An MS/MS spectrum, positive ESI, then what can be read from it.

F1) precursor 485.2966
[485.2981,15] C23H41N4O7+ precursor
[310.2123,18] C16H28N3O3+
[289.1756,44] C13H25N2O5+
[275.1597,5] C12H23N2O5+
[259.1287,5] C11H19N2O5+
[257.1489,5] C12H21N2O4+
[255.1336,20] C12H19N2O4+
[251.1386,10] C13H19N2O3+
[235.1072,8] C12H15N2O3+
[229.1545,11] C11H21N2O3+
[215.1390,5] C10H19N2O3+
[213.1596,13] C11H21N2O2+
[211.1440,17] C11H19N2O2+
[207.1128,11] C11H15N2O2+
[197.1284,86] C10H17N2O2+
[185.1648,20] C10H21N2O+
[183.1492,18] C10H19N2O+
[176.0917,90] C7H14NO4+
[169.1335,100] C9H17N2O+
[169.0974,5] C8H13N2O2+
[158.0812,5] C7H12NO3+
[146.1176,5] C7H16NO2+
[144.0655,23] C6H10NO3+
[141.1021,4] C7H13N2O+
[136.0757,20] C8H10NO+
[130.0863,31] C6H12NO2+
[129.1023,16]
[120.0810,56]
[116.0709,45] C5H10NO2+
[110.0716,10] C5H8N3+
[104.0710,5] C4H10NO2+
[102.0554,10] C4H8NO2+
[98.0604,6] C5H8NO+
[86.0969,81] C5H12N+
[84.0813,15] C5H10N+
[84.0450,24] C4H6NO+
Interpretation: Ion formula probably C23H41N4O7+. This ion alone may not settle the call. Confidence 0.60. Eluted at 4.5 min.

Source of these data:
Species named by the depositors: Lingulodinium
Acquired on: Q Exactive
Material: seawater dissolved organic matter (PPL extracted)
Method: positive mode
Setting: coastal pier, red tide bloom
Dataset: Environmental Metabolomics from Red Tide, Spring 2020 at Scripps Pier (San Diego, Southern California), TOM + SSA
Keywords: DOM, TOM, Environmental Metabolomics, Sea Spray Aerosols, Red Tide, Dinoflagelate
